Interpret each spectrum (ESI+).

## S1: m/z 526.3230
86.096 14 C5H12N+
156.075 6 C6H10N3O2+
169.132 19 C9H17N2O+
172.079 7
183.147 8 C10H19N2O+
197.126 25
211.129 7 C7H19N2O5+
215.137 14
217.116 26 C9H17N2O4+
229.150 5
233.165 6 C14H21N2O+
234.089 6 C16H12NO+
279.124 6
284.144 6
294.182 15 C15H24N3O3+
312.190 12
393.214 7
394.246 9
411.260 9 C20H35N4O5+
430.181 5
523.229 5
523.266 6
523.304 6
524.215 6
524.244 6
524.288 11
524.340 9
526.320 100 C25H44N5O7+ precursor
Interpretation: Likely formula C25H43N5O7 ([M+H]+, ion C25H44N5O7+). Likely class: Polypeptides. A better scan would help confirm this. (p = 0.82). Retention 2.9 min.

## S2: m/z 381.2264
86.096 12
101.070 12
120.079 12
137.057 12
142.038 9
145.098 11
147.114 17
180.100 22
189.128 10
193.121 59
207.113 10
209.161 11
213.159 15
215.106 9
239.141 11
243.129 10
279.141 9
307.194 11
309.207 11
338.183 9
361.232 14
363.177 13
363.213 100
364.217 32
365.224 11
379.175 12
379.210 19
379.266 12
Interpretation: Mass differences fit H2O to 363.213. By mass alone: 101.070 C4H9N2O+, 86.096 C5H12N+. Tentative formulas, best first: C17H29N6O4+ (score 0.08, explains 71%). Retention 3.0 min.

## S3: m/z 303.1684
103.058 4
120.082 9
121.104 4
124.074 19 C7H10NO+
125.097 4
133.065 4 C9H9O+
133.102 4
138.089 8
153.038 4
156.075 4
171.111 9 C8H15N2O2+
174.092 4
180.101 100 C10H14NO2+
181.104 14
183.120 7
186.077 4
195.136 4
201.112 4
246.093 4
247.168 5 C16H23O2+ (loss of CN2O)
267.118 4
267.146 5 C17H19N2O+ (loss of 2 H2O)
269.132 5
283.152 5
287.203 6
288.088 5
301.153 7
303.171 45 C17H23N2O3+ precursor
Interpretation: Likely formula C17H22N2O3 ([M+H]+, ion C17H23N2O3+). A better scan would help confirm this. (p = 0.72). Retention 3.0 min.

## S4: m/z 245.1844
86.097 100 C5H12N+
114.056 2
120.076 3
122.095 2
126.126 2
132.106 3
137.073 2
145.106 2
149.060 2
151.075 3
170.109 2
181.118 2
183.083 3
185.094 2
198.090 3
199.134 2
199.181 3
204.096 2
214.130 2
217.119 2
217.186 2
224.100 2
225.096 3
227.171 4
228.169 4
234.081 2
236.062 2
245.183 76 C12H25N2O3+ precursor
Interpretation: Likely formula C12H24N2O3 ([M+H]+, ion C12H25N2O3+). Likely class: Carboxylic acids and derivatives. (p = 0.86). Retention 2.9 min.
Ranked candidates for C12H24N2O3 [M+H]+: Leucylleucine, CC(C)CC(N)C(=O)NC(CC(C)C)C(=O)O: 0.22; H-Leu-Ile-OH, CCC(C)C(NC(=O)C(N)CC(C)C)C(=O)O: 0.08; H-Ile-Leu-OH, CCC(C)C(N)C(=O)NC(CC(C)C)C(=O)O: 0.03; something else: 0.67

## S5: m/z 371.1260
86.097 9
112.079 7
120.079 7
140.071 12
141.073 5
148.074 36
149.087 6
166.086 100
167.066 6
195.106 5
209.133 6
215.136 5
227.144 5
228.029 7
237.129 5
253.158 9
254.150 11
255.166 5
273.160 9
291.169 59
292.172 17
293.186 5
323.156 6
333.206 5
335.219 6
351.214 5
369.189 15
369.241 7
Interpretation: Mass differences fit SO3 to 291.169. By mass alone: 86.097 C5H12N+. Retention 2.9 min.

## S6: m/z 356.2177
86.098 17
116.071 100 C5H10NO2+
117.071 18 C9H9+
119.049 6 C8H7O+
120.078 8
125.080 7
135.114 7
149.099 7
161.094 10
182.115 6 C10H16NO2+
187.144 6 C9H19N2O2+
199.180 12 C11H23N2O+
204.104 6
211.142 9 C11H19N2O2+
213.122 17 C10H17N2O3+
215.111 7
221.089 8
225.157 10 C12H21N2O2+
227.174 20 C12H23N2O2+
239.134 8
241.154 16 C12H21N2O3+
255.134 6 C12H19N2O4+
280.145 12
303.152 6
340.205 7
354.139 13
354.240 14
354.272 11
Interpretation: Best ion formula, uncertain: C17H30N3O5+. A better scan would help confirm this. (p = 0.82). Retention 3.0 min.

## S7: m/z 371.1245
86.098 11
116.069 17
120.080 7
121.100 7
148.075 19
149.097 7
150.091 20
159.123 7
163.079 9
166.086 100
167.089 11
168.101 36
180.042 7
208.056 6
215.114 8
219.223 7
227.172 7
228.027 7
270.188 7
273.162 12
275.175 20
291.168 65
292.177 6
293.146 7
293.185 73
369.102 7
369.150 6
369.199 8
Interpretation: Mass differences fit SO3 to 291.168. By mass alone: 116.069 C5H10NO2+, 86.098 C5H12N+. Retention 3.0 min.

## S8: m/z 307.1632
83.087 13 C6H11+
131.081 26 C5H11N2O2+
136.076 75 C8H10NO+
137.048 13
138.090 62 C8H12NO+
145.100 28 C11H13+
155.079 16 C7H11N2O2+
155.103 15
157.101 18 C12H13+
164.039 16
164.070 100 C9H10NO2+
171.082 14
180.097 28
182.078 67
191.090 15
193.130 17
195.114 13
197.121 16
224.088 21 C11H14NO4+ (loss of C5H9N)
241.192 14
242.037 14
261.119 15
287.194 25
289.151 36 C16H21N2O3+ (loss of H2O)
291.170 39
305.162 28
305.210 38
307.165 71 C16H23N2O4+ precursor
Interpretation: Best ion formula, uncertain: C16H23N2O4+. A better scan would help confirm this. (p = 0.78). Retention 3.0 min.

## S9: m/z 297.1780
89.059 2
145.101 2
154.122 32 C9H16NO+
155.129 5
179.033 4
182.071 2
182.116 100 C10H16NO2+
183.120 12
189.126 7 C13H17O+
233.113 9
234.120 5
295.147 3
Interpretation: Likely formula C15H24N2O4 ([M+H]+, ion C15H25N2O4+). (p = 0.72). Retention 2.9 min.

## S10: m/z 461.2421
84.086 4
86.096 7 C5H12N+
87.058 6
100.074 4 C5H10NO+
116.071 10 C5H10NO2+
120.081 10 C8H10N+
153.098 5
178.131 4
180.098 5
197.132 7 C15H17+
199.109 7
205.097 13 C11H13N2O2+
213.120 6
215.121 5 C10H19N2OS+
229.155 100 C11H21N2O3+
230.155 4
231.166 5
233.090 5 C12H13N2O3+
234.095 6
263.138 12 C14H19N2O3+
344.189 5 C17H30NO4S+
425.252 6
440.202 5
445.221 4
453.479 4
459.105 4
459.263 17
461.237 45 C20H37N4O6S+ precursor
Interpretation: Likely formula C20H36N4O6S ([M+H]+, ion C20H37N4O6S+). A better scan would help confirm this. (p = 0.92). Retention 3.0 min.
Ranked candidates for C20H36N4O6S [M+H]+: CCC(C)C(NC(=O)C1CCCN1C(=O)C(CCSC)NC(=O)C(N)C(C)O)C(=O)O (in silico): 0.11; CSCCC(NC(=O)C(N)C(C)O)C(=O)N1CCCC1C(=O)NC(CC(C)C)C(=O)O (in silico): 0.05; something else: 0.84

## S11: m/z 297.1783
84.080 6 C5H10N+
86.099 7
134.063 4
147.078 8 C10H11O+
154.124 36
155.124 8
179.033 10
182.116 100 C10H16NO2+
183.119 15
189.128 6 C13H17O+
205.120 6 C13H17O2+ (loss of C2H8N2O2)
206.040 4
223.819 4
225.110 5 C12H17O4+ (loss of C3H8N2)
232.119 4
232.190 4
233.112 14
251.128 4 C14H19O4+ (loss of CH6N2)
263.121 6
263.156 6
274.109 5
277.135 4
277.175 5
279.144 5
281.141 10
295.156 24
295.200 11
297.180 15 C15H25N2O4+ precursor
Interpretation: Likely formula C15H24N2O4 ([M+H]+, ion C15H25N2O4+). A better scan would help confirm this. (p = 0.76). Retention 3.0 min.

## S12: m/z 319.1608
86.100 3
109.102 2 C8H13+
116.074 5
124.075 3 C7H10NO+
138.047 3
150.089 8 C7H13NNaO+
151.098 2
160.045 3
161.094 2
171.115 3
194.080 4 C10H12NO3+
204.093 8
214.100 3
220.130 3
222.109 28
223.115 5
246.159 3
256.092 4
263.106 3
281.121 4
281.142 5
282.112 4
283.127 4
300.126 3
300.175 3
301.096 3
301.156 8
319.161 100 C15H24N2NaO4+ precursor
Interpretation: Best ion formula, uncertain: C15H24N2NaO4+. A better scan would help confirm this. (p = 0.68). Retention 2.9 min.

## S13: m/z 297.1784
91.052 2
154.121 28 C9H16NO+
155.126 5
179.033 3
182.116 100 C10H16NO2+
183.121 15
189.127 4 C13H17O+
205.120 5 C13H17O2+ (loss of C2H8N2O2)
233.111 10
295.142 2
297.181 8 C15H25N2O4+ precursor
Interpretation: Likely formula C15H24N2O4 ([M+H]+, ion C15H25N2O4+). (p = 0.72). Retention 2.9 min.

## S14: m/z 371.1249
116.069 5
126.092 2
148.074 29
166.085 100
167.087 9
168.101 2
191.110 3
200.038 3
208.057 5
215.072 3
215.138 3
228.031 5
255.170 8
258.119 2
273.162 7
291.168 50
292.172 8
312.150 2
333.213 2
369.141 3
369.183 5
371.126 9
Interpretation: Mass differences fit SO3 to 291.168. By mass alone: 116.069 C5H10NO2+. Retention 2.9 min.

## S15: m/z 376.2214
86.096 52 C5H12N+
104.052 16
108.080 19 C7H10N+
120.080 37 C8H10N+
136.074 18 C8H10NO+
151.090 23
160.117 15
169.101 16 C13H13+
177.010 15
180.101 17 C10H14NO2+
189.122 17 C8H17N2O3+
217.133 16 C13H17N2O+
229.155 59 C11H21N2O3+
245.133 25 C19H17+
257.150 21
263.141 17 C19H19O+
264.141 14
276.168 14 C15H22N3O2+
293.182 16 C16H25N2O3+ (loss of C4H5NO)
293.208 25 C18H29O3+ (loss of C2HN3O)
294.184 67
295.177 15
299.091 14
319.163 15 C17H23N2O4+ (loss of C3H7N)
357.178 20
357.229 15
374.238 21
376.221 100 C20H30N3O4+ precursor
Interpretation: Likely formula C20H29N3O4 ([M+H]+, ion C20H30N3O4+). A better scan would help confirm this. (p = 0.75). Retention 3.0 min.
Ranked candidates for C20H29N3O4 [M+H]+: Leu-Pro-Phe, CC(C)CC(N)C(=O)N1CCCC1C(=O)NC(Cc1ccccc1)C(=O)O: 0.11; Phe-Pro-Ile, CCC(C)C(NC(=O)C1CCCN1C(=O)C(N)Cc1ccccc1)C(=O)O: 0.10; Ile-Pro-Phe, CCC(C)C(N)C(=O)N1CCCC1C(=O)NC(Cc1ccccc1)C(=O)O: 0.07; Ile-Phe-Pro, CCC(C)C(N)C(=O)NC(Cc1ccccc1)C(=O)N1CCCC1C(=O)O: 0.04; CC(C)CC(N)C(=O)N1CCC(C(=O)NC(C(=O)O)c2ccccc2)CC1: 0.04; something else: 0.64

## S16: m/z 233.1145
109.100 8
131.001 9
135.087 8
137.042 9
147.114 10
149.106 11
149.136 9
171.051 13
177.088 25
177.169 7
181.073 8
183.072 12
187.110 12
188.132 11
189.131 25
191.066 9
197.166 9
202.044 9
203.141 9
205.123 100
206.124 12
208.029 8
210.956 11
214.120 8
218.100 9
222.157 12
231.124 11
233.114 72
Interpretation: Ion formula C12H18NaO3+; adduct and structure open. Another ion of the same compound would help confirm this. Retention 2.9 min.

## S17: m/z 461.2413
86.097 9 C5H12N+
104.055 3
116.071 4
130.098 3
132.103 3
152.075 3
156.077 3
157.097 20 C7H13N2O2+
166.084 4
168.081 4
180.106 4
185.128 3
187.105 5 C8H15N2O3+
197.098 3
205.102 8
213.122 4 C10H17N2O3+
219.109 3
229.154 100 C11H21N2O3+
230.152 10 C15H20NO+
231.099 3
233.095 4
263.139 6
344.164 4
345.165 4
359.214 3
459.170 3
459.223 12
461.240 36 C20H37N4O6S+ precursor
Interpretation: Likely formula C20H36N4O6S ([M+H]+, ion C20H37N4O6S+). Likely class: Carboxylic acids and derivatives. A better scan would help confirm this. (p = 0.92). Retention 3.0 min.
Ranked candidates for C20H36N4O6S [M+H]+: CCC(C)C(NC(=O)C1CCCN1C(=O)C(CCSC)NC(=O)C(N)C(C)O)C(=O)O (in silico): 0.11; CSCCC(NC(=O)C(N)C(C)O)C(=O)N1CCCC1C(=O)NC(CC(C)C)C(=O)O (in silico): 0.05; something else: 0.84

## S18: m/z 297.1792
84.089 3
85.067 10
154.122 35 C9H16NO+
155.129 4
162.072 4
165.098 4
177.088 3
178.087 3
179.112 3
182.116 100 C10H16NO2+
183.119 13
184.124 3
189.127 11 C13H17O+
193.093 4
205.119 11 C8H17N2O4+ (loss of C7H8)
206.125 3
217.118 3
224.103 3
231.147 4
233.117 29 C14H17O3+ (loss of CH8N2O)
234.119 9
234.146 4 C14H20NO2+ (loss of CH5NO2)
235.131 4
261.093 3
279.114 4
281.131 4
295.146 7
297.176 15 C15H25N2O4+ precursor
Interpretation: Best ion formula, uncertain: C15H25N2O4+. A better scan would help confirm this. (p = 0.78). Retention 2.9 min.

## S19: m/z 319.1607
81.069 3 C6H9+
130.083 3
131.083 5
171.114 3
187.054 2
193.088 3
194.174 3
195.087 7
196.153 3
204.098 5 C10H15NNaO2+
205.101 2
222.107 34 C10H17NNaO3+ (loss of C5H7NO)
223.115 6
246.135 4
247.152 2
264.099 3
274.140 5 C14H21NNaO3+ (loss of CH3NO)
281.112 3
283.128 8
295.019 3
299.126 4
300.133 3
301.150 4 C15H22N2NaO3+ (loss of H2O)
302.143 3
305.103 2
317.104 3
317.214 5
319.163 100 C15H24N2NaO4+ precursor
Interpretation: Best ion formula, uncertain: C15H24N2NaO4+. A better scan would help confirm this. (p = 0.73). Retention 2.9 min.

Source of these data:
Source: Mus musculus
Instrument: maXis
Study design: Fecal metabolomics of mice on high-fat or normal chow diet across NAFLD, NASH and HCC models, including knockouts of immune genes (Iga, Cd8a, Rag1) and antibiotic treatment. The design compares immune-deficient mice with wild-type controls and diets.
Time: 5 months
Extract: ethanol-water (9:1)
Material: feces
Treatment: high-fat diet
Strain: FVB
Method: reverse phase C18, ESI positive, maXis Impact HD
Genotype: Iga knockout
Health: FVB, NASH driven HCC, no IgA
Antibiotics: none
Project: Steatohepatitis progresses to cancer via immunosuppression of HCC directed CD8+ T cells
